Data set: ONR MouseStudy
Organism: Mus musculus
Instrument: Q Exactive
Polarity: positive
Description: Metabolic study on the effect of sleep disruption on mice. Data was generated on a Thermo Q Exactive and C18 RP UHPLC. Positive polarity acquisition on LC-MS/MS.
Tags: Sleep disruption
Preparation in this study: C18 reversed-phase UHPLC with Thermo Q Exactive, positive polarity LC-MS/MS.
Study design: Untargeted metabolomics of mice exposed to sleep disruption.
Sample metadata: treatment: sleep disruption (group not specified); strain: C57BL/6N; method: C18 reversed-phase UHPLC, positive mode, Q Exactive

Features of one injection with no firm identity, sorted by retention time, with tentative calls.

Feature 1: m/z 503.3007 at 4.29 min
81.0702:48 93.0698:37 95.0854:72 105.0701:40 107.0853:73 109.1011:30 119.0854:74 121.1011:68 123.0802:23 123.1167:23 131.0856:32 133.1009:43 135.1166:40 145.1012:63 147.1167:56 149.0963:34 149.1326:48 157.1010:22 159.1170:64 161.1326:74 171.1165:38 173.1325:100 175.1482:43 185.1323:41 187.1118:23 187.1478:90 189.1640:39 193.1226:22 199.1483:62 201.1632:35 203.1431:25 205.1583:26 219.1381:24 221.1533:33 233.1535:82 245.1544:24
Likely formula C29H42O7 ([M+H]+, ion C29H43O7+).
Assigned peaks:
  81.0702 = C6H9+
  93.0698 = C7H9+
  95.0854 = C7H11+
  105.0701 = C8H9+
  107.0853 = C8H11+
  109.1011 = C8H13+
  119.0854 = C9H11+
  121.1011 = C9H13+
  123.0802 = C8H11O+
  123.1167 = C9H15+
  131.0856 = C10H11+
  133.1009 = C10H13+
  135.1166 = C10H15+
  145.1012 = C11H13+
  147.1167 = C11H15+
  149.0963 = C10H13O+
  149.1326 = C11H17+
  157.1010 = C12H13+
  159.1170 = C12H15+
  161.1326 = C12H17+
  171.1165 = C13H15+
  173.1325 = C13H17+
  175.1482 = C13H19+
  185.1323 = C14H17+
  187.1118 = C13H15O+
  187.1478 = C14H19+
  189.1640 = C14H21+
  193.1226 = C12H17O2+
  199.1483 = C15H19+
  201.1632 = C15H21+
  203.1431 = C14H19O+
  205.1583 = C14H21O+
  219.1381 = C14H19O2+
  221.1533 = C14H21O2+
  233.1535 = C15H21O2+
  245.1544 = C16H21O2+

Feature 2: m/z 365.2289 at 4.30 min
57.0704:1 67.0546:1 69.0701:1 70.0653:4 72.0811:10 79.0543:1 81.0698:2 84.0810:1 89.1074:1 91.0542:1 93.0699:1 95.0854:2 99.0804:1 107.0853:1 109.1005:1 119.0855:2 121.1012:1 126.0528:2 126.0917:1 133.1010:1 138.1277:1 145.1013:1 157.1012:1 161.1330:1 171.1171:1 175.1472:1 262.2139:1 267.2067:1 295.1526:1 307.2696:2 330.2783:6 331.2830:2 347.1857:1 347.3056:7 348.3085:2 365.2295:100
By mass alone: 171.1171 C13H15+, 161.1330 C12H17+, 157.1012 C12H13+, 145.1013 C11H13+, 138.1277 C9H16N+, 133.1010 C10H13+, 126.0917 C7H12NO+, 121.1012 C9H13+, 119.0855 C9H11+, 109.1005 C8H13+, 107.0853 C8H11+, 95.0854 C7H11+, 93.0699 C7H9+, 91.0542 C7H7+, 89.1074 C4H13N2+, 84.0810 C5H10N+, 81.0698 C6H9+, 79.0543 C6H7+, 72.0811 C4H10N+, 70.0653 C4H8N+, 69.0701 C5H9+, 67.0546 C5H7+, 57.0704 C4H9+.

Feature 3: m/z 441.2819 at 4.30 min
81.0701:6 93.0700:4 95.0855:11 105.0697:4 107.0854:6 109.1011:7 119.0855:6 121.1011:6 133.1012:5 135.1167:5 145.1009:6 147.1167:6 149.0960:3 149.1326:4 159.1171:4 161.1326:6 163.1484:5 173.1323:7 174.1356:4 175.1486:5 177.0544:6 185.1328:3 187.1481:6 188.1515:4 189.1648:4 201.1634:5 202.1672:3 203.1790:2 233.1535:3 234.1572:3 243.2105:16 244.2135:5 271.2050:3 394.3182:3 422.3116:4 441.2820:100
By mass alone: 173.1323 C13H17+, 163.1484 C12H19+, 161.1326 C12H17+, 159.1171 C12H15+, 149.1326 C11H17+, 147.1167 C11H15+, 145.1009 C11H13+, 135.1167 C10H15+, 133.1012 C10H13+, 121.1011 C9H13+, 119.0855 C9H11+, 109.1011 C8H13+, 107.0854 C8H11+, 105.0697 C8H9+, 95.0855 C7H11+, 93.0700 C7H9+, 81.0701 C6H9+. Formula candidates: C24H41O7+ (score 0.15, explains 92%).

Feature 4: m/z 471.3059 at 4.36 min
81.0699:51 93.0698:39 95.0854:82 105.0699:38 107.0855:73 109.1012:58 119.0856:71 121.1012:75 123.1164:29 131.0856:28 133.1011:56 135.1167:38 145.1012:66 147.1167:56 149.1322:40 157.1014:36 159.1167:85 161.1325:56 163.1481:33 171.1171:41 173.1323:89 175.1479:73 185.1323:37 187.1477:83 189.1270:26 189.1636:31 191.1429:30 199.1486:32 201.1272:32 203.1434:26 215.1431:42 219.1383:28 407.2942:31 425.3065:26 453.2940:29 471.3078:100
Likely formula C27H44O5 ([M+Na]+, ion C27H44NaO5+). Likely class: Steroids and steroid derivatives. Another ion of the same compound would help confirm this.
Assigned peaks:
  81.0699 = C6H9+
  93.0698 = C7H9+
  95.0854 = C7H11+
  105.0699 = C8H9+
  107.0855 = C8H11+
  109.1012 = C8H13+
  119.0856 = C9H11+
  121.1012 = C9H13+
  123.1164 = C9H15+
  131.0856 = C10H11+
  133.1011 = C10H13+
  135.1167 = C10H15+
  145.1012 = C11H13+
  147.1167 = C11H15+
  149.1322 = C11H17+
  157.1014 = C12H13+
  159.1167 = C12H15+
  161.1325 = C12H17+
  163.1481 = C12H19+
  171.1171 = C13H15+
  173.1323 = C13H17+
  175.1479 = C13H19+
  185.1323 = C14H17+
  187.1477 = C14H19+
  189.1270 = C13H17O+
  189.1636 = C14H21+
  191.1429 = C13H19O+
  199.1486 = C15H19+
  201.1272 = C14H17O+
  203.1434 = C14H19O+
  215.1431 = C15H19O+
  219.1383 = C14H19O2+
  407.2942 = C26H40NaO2+ (loss of CH2O2 + H2O)
  471.3078 = precursor

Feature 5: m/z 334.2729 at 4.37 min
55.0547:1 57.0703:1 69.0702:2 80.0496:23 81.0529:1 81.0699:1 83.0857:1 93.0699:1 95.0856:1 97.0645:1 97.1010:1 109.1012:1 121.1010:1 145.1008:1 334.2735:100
[M]+ of C21H36NO2; probably 16-pyridin-1-ium-1-ylhexadecanoic acid, O=C(O)CCCCCCCCCCCCCCC[n+]1ccccc1 or a near isomer.
Ranked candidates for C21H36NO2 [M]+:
  0.72 16-pyridin-1-ium-1-ylhexadecanoic acid, O=C(O)CCCCCCCCCCCCCCC[n+]1ccccc1
  0.28 none of these
Assigned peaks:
  57.0703 = C4H9+
  69.0702 = C5H9+
  80.0496 = C5H6N+
  81.0699 = C6H9+
  83.0857 = C6H11+
  93.0699 = C7H9+
  95.0856 = C7H11+
  97.1010 = C7H13+
  121.1010 = C9H13+
  334.2735 = precursor

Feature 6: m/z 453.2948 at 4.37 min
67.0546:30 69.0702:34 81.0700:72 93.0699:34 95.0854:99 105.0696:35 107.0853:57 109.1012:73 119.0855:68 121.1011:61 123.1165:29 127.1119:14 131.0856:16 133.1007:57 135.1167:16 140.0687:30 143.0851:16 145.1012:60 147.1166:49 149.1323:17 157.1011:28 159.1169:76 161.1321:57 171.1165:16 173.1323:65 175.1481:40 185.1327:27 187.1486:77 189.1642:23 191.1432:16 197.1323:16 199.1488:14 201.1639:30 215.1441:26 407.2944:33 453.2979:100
Tentative composition C27H42NaO4+. Another ion of the same compound would help confirm this.
Assigned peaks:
  67.0546 = C5H7+
  69.0702 = C5H9+
  81.0700 = C6H9+
  93.0699 = C7H9+
  95.0854 = C7H11+
  105.0696 = C8H9+
  107.0853 = C8H11+
  109.1012 = C8H13+
  119.0855 = C9H11+
  121.1011 = C9H13+
  123.1165 = C9H15+
  127.1119 = C8H15O+
  131.0856 = C10H11+
  133.1007 = C10H13+
  135.1167 = C10H15+
  143.0851 = C11H11+
  145.1012 = C11H13+
  147.1166 = C11H15+
  149.1323 = C11H17+
  157.1011 = C12H13+
  159.1169 = C12H15+
  161.1321 = C12H17+
  171.1165 = C13H15+
  173.1323 = C13H17+
  175.1481 = C13H19+
  185.1327 = C14H17+
  187.1486 = C14H19+
  189.1642 = C14H21+
  191.1432 = C13H19O+
  197.1323 = C15H17+
  199.1488 = C15H19+
  201.1639 = C15H21+
  215.1441 = C15H19O+
  453.2979 = precursor

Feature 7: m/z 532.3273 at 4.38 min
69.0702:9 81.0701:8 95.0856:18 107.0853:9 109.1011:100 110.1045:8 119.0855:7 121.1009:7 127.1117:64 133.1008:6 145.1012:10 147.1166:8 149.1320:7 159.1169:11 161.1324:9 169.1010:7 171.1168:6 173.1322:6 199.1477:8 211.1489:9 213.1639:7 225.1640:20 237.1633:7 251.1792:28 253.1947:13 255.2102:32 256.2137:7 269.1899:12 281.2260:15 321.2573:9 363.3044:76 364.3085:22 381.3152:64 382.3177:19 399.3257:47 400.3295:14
Tentative composition C27H50NO7S+.
Assigned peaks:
  69.0702 = C5H9+
  81.0701 = C6H9+
  95.0856 = C7H11+
  107.0853 = C8H11+
  109.1011 = C8H13+
  119.0855 = C9H11+
  121.1009 = C9H13+
  127.1117 = C8H15O+
  133.1008 = C10H13+
  145.1012 = C11H13+
  147.1166 = C11H15+
  149.1320 = C11H17+
  159.1169 = C12H15+
  161.1324 = C12H17+
  169.1010 = C13H13+
  171.1168 = C13H15+
  173.1322 = C13H17+
  199.1477 = C15H19+
  211.1489 = C16H19+
  213.1639 = C16H21+
  225.1640 = C17H21+
  237.1633 = C18H21+
  251.1792 = C19H23+
  253.1947 = C19H25+
  255.2102 = C19H27+
  269.1899 = C19H25O+
  281.2260 = C21H29+
  321.2573 = C24H33+

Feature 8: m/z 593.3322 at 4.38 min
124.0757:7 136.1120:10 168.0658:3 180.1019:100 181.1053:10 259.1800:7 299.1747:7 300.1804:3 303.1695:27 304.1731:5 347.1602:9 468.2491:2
[M+H]+ of C33H44N4O6; best candidate, uncertain: Urobilinogen, CCC1=C(C)C(Cc2[nH]c(Cc3[nH]c(CC4NC(=O)C(C)=C4CC)c(C)c3CCC(=O)O)c(CCC(=O)O)c2C)NC1=O. Likely class: Tetrapyrroles and derivatives.
Ranked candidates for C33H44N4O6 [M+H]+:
  0.60 Urobilinogen, CCC1=C(C)C(Cc2[nH]c(Cc3[nH]c(CC4NC(=O)C(C)=C4CC)c(C)c3CCC(=O)O)c(CCC(=O)O)c2C)NC1=O
  0.08 CCC1=C(C)C(Cc2[nH]c(Cc3[nH]c(CC4NC(=O)C(CC)=C4C)c(C)c3CCC(=O)O)c(CCC(=O)O)c2C)NC1=O
  0.32 none of these
Assigned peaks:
  124.0757 = C7H10NO+
  136.1120 = C9H14N+
  180.1019 = C10H14NO2+
  259.1800 = C16H23N2O+
  299.1747 = C18H23N2O2+
  303.1695 = C17H23N2O3+
  347.1602 = C18H23N2O5+
